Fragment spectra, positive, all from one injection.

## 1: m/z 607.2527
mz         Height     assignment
389.1883   3
417.1647   3
431.2045   3          C25H27N4O3+
445.1960   3          C28H29O5+
476.4756   3
519.2293   3          C33H31N2O4+ loss of C2H4N2O2
520.2297   3
547.2405   5
579.2669   5
607.2521   100        C35H35N4O6+ precursor
Call: Best ion formula, uncertain: C35H35N4O6+. This scan alone may not settle the call. Elutes at 537 s.

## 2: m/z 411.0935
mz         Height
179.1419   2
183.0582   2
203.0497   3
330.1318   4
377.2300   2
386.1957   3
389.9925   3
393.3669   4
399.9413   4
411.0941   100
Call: Best ion formula, uncertain: C20H15F3N2NaO3+. This ion alone may not settle the call. Elutes at 479 s.

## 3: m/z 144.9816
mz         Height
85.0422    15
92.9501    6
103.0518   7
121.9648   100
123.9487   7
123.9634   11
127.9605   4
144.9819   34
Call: Reads as inorganic or metal-containing ion. Elutes at 685 s.

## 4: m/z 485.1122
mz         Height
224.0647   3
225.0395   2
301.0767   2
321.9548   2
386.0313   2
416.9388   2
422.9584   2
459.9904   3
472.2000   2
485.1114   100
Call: Best ion formula, uncertain: C23H21F3N2NaO3S+. This ion alone may not settle the call. Elutes at 554 s.

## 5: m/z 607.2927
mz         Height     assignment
417.2104   5          C21H29N4O5+
431.1857   6
446.2429   7
447.2115   11
448.2183   8          C26H30N3O4+
461.2327   6          C30H29N4O+
533.2480   9          C33H33N4O3+ loss of C3H6O2
534.2568   5          C35H36NO4+ loss of CH3N3O
535.2684   10         C33H35N4O3+ loss of C3H4O2
607.2914   100        C36H39N4O5+ precursor
Call: C36H39N4O5+; most likely C36H38N4O5 as [M+H]+. No structure assigned. Class: Tetrapyrroles and derivatives. This scan alone may not settle the call. Elutes at 617 s.

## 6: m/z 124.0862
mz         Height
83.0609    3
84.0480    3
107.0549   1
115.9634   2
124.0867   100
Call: Ion formula C6H10N3+; adduct and structure open. Elutes at 744 s.

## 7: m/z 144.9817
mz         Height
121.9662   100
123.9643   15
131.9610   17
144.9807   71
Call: Reads as inorganic or metal-containing ion. Elutes at 833 s.

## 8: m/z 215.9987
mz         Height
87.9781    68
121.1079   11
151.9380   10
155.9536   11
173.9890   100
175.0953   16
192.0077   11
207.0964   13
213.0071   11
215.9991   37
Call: Reads as inorganic or metal-containing ion. This scan alone may not settle the call. Elutes at 843 s.

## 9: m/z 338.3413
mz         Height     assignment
95.0848    2          C7H11+
114.0928   3
191.1795   2
207.2097   2          C15H27+
282.2766   3          C18H36NO+ loss of C4H8
303.3050   3          C22H39+ loss of H2O + NH3
304.3102   3
321.3162   10         C22H41O+ loss of NH3
322.3230   4
338.3426   100        C22H44NO+ precursor
Call: Likely the lipid FA 22:1 amide (C22H43NO, [M+H]+). Elutes at 684 s.

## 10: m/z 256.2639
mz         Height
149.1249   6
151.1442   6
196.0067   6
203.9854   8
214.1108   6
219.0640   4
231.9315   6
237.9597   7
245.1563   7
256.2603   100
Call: Best ion formula, uncertain: C16H34NO+. This scan alone may not settle the call. Elutes at 548 s.

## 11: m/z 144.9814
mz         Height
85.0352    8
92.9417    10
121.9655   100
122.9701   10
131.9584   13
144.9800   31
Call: Reads as inorganic or metal-containing ion. Elutes at 612 s.

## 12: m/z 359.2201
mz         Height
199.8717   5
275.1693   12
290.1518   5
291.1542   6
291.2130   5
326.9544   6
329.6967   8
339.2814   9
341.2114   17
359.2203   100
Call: Ion formula C22H31O4+; adduct and structure open. This scan alone may not settle the call. Elutes at 532 s.

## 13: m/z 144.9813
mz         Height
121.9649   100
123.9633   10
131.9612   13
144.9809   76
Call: Reads as inorganic or metal-containing ion. Elutes at 761 s.

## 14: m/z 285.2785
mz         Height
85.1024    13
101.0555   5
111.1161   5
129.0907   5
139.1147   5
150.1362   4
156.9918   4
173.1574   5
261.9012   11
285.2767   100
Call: Best ion formula, uncertain: C18H37O2+. Elutes at 666 s.

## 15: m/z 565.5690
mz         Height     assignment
281.2936   8          C18H37N2+
282.2788   40         C18H36NO+
283.2845   10
299.3066   12         C18H39N2O+
309.3259   17         C20H41N2+
310.3126   32
311.3125   12
312.3249   4          C20H42NO+
327.3359   12         C20H43N2O+
565.5692   100        C36H73N2O2+ precursor
Call: Likely N-[2-(hexadecanoylamino)ethyl]octadecanamide, CCCCCCCCCCCCCCCCCC(=O)NCCNC(=O)CCCCCCCCCCCCCCC or a close isomer (C36H72N2O2, [M+H]+). Elutes at 788 s.
Structure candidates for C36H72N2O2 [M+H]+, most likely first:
- 0.72 N-[2-(hexadecanoylamino)ethyl]octadecanamide, CCCCCCCCCCCCCCCCCC(=O)NCCNC(=O)CCCCCCCCCCCCCCC
- 0.28 something else

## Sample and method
Organism: Citrus sinensis
Acquired on: maXis 4G
Material: leaf
Extract: ethanol (100%)
Dataset: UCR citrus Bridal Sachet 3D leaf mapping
